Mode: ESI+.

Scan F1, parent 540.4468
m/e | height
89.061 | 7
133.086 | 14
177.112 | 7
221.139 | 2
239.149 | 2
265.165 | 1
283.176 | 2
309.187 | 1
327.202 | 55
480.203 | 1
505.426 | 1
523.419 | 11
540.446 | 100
Ion C28H62NO8+, likely [M+NH4]+ of C28H58O8; structure open. (p = 0.87). It comes off at 2.4 min.
Assigned peaks: 540.446 precursor; 523.419 C28H59O8+; 327.202 C14H31O8+; 283.176 C12H27O7+
Candidates for C28H58O8 [M+NH4]+, with the chance of each: 26% CCCCCCCCCCCCCCOCCOCCOCCOCCOCCOCCOCCO; 6% CCCCCCCCCCCCC(C)OCCOCCOCCOCCOCCOCCOCCO (in silico); 68% none of these

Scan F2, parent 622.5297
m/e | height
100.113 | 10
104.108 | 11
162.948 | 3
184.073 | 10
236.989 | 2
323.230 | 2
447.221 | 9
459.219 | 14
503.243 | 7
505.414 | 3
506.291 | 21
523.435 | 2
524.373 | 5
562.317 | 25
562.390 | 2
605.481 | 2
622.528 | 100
By mass alone: 104.108 C5H14NO+, 100.113 C6H14N+. Commonly read as 104.108 (choline), though other structures fit. It comes off at 2.4 min.

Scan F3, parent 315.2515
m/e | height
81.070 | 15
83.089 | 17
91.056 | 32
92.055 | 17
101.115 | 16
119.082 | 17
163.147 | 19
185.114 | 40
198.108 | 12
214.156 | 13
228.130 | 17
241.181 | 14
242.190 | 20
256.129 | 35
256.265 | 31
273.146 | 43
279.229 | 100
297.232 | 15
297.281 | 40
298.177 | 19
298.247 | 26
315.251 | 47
Best ion formula, uncertain: C18H35O4+. A better scan would help confirm this. It comes off at 2.4 min.

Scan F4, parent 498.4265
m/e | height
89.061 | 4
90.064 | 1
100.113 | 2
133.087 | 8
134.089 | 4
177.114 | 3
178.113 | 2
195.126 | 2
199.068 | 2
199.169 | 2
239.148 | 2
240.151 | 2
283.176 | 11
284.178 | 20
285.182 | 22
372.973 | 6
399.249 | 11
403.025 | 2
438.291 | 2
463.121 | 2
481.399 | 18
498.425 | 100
Losses from the precursor: NH3 to 481.399. By mass alone: 133.087 C6H13O3+, 100.113 C6H14N+, 89.061 C4H9O2+. Commonly read as 133.087 (polyethylene glycol unit), 89.061 (polyethylene glycol unit), though other structures fit. It comes off at 2.4 min.

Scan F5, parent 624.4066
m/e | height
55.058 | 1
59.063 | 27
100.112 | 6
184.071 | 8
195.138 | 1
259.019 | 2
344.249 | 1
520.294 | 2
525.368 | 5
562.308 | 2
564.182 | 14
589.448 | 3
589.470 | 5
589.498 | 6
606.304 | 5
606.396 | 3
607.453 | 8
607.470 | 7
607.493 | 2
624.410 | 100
Losses from the precursor: H2O to 606.396. By mass alone: 100.112 C6H14N+. It comes off at 2.5 min.

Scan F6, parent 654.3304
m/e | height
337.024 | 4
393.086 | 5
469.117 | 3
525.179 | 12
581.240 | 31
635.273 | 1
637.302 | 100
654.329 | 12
[M+NH4]+ of C33H50O8P2; best candidate, uncertain: CC(C)(C)c1ccc(OP2(=O)OCC3(CO2)COP(=O)(Oc2ccc(C(C)(C)C)cc2C(C)(C)C)OC3)c(C(C)(C)C)c1. (p = 0.63). It comes off at 2.5 min.
Assigned peaks: 654.329 precursor; 637.302 C33H51O8P2+; 581.240 C29H43O8P2+; 525.179 C25H35O8P2+; 393.086 C15H23O8P2+
Candidates for C33H50O8P2 [M+NH4]+, with the chance of each: 63% CC(C)(C)c1ccc(OP2(=O)OCC3(CO2)COP(=O)(Oc2ccc(C(C)(C)C)cc2C(C)(C)C)OC3)c(C(C)(C)C)c1; 37% none of these

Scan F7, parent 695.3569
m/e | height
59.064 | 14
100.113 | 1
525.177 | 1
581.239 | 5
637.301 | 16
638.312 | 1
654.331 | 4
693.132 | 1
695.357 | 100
Best ion formula, uncertain: C35H57N2O8P2+. This ion alone may not settle the call. It comes off at 2.5 min.

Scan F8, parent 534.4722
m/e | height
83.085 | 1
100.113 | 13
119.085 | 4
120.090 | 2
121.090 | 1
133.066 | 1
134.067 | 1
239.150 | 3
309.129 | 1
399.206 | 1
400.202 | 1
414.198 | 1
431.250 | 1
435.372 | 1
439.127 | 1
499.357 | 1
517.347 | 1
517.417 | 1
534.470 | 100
By mass alone: 100.113 C6H14N+, 83.085 C6H11+. Candidate ion formulas, none certain: C30H64NO6+ (39% of fragment height). It comes off at 2.5 min.

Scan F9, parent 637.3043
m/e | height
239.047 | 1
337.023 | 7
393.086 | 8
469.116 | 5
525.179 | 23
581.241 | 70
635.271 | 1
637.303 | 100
Best ion formula, uncertain: C33H51O8P2+. This ion alone may not settle the call. (p = 0.75). It comes off at 2.5 min.
Assigned peaks: 637.303 precursor; 581.241 C29H43O8P2+; 525.179 C25H35O8P2+; 469.116 C21H27O8P2+; 393.086 C15H23O8P2+; 337.023 C11H15O8P2+

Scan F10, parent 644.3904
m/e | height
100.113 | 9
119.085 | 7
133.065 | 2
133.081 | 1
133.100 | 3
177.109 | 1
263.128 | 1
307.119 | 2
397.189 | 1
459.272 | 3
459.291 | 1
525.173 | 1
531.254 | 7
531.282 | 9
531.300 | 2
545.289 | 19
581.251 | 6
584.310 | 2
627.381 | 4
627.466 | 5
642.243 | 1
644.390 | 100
Best ion formula, uncertain: C31H60NNaO9P+. This ion alone may not settle the call. (p = 0.75). It comes off at 2.5 min.
Assigned peaks: 644.390 precursor; 459.272 C20H44O9P+; 307.119 C16H19O6+; 133.100 C10H13+; 133.065 C9H9O+; 119.085 C9H11+; 100.113 C6H14N+

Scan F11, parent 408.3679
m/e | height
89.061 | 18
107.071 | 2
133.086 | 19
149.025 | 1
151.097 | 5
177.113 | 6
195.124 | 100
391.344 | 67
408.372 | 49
[M+NH4]+ of C22H46O5; a weak lead is 2-[2-[2-(2-tetradecoxyethoxy)ethoxy]ethoxy]ethanol, CCCCCCCCCCCCCCOCCOCCOCCOCCO or something close to it. Class: Organooxygen compounds. (p = 0.51). It comes off at 2.6 min.
Assigned peaks: 408.372 precursor; 391.344 C22H47O5+; 195.124 C8H19O5+; 151.097 C6H15O4+
Candidates for C22H46O5 [M+NH4]+, with the chance of each: 51% 2-[2-[2-(2-tetradecoxyethoxy)ethoxy]ethoxy]ethanol, CCCCCCCCCCCCCCOCCOCCOCCOCCO; 49% none of these

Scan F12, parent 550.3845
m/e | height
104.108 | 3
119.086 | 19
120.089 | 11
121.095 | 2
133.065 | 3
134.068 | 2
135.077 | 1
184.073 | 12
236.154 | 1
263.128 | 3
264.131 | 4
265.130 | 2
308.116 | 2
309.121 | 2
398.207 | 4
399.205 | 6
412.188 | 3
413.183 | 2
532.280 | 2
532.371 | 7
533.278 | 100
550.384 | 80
Ion formula C28H57NO7P+; adduct and structure open. It comes off at 2.6 min.

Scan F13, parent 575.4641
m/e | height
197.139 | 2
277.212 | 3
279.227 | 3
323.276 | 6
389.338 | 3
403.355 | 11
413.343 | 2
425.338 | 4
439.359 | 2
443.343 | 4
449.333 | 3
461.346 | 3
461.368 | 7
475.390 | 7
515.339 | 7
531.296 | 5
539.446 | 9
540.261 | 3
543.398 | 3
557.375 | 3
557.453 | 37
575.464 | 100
Best ion formula, uncertain: C36H63O5+. A better scan would help confirm this. It comes off at 2.6 min.

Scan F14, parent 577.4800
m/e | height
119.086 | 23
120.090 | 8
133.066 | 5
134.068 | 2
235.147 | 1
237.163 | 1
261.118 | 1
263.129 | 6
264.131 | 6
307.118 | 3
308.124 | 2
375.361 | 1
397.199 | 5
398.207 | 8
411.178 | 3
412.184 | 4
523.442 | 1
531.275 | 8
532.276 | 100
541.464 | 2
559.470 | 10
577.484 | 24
Losses from the precursor: H2O to 559.470. By mass alone: 119.086 C9H11+. It comes off at 2.6 min.

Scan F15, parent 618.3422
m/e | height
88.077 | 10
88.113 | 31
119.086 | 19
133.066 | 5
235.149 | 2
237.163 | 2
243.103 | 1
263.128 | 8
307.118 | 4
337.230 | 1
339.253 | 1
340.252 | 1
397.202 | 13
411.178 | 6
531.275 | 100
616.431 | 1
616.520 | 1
By mass alone: 119.086 C9H11+, 88.077 C4H10NO+. It comes off at 2.6 min.

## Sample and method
Organism or sample type: Homo sapiens
Sample metadata: material: plasma; treatment: peak exercise; method: reversed-phase LC-MS, positive mode, QTOF; clinical group: healthy control
Project: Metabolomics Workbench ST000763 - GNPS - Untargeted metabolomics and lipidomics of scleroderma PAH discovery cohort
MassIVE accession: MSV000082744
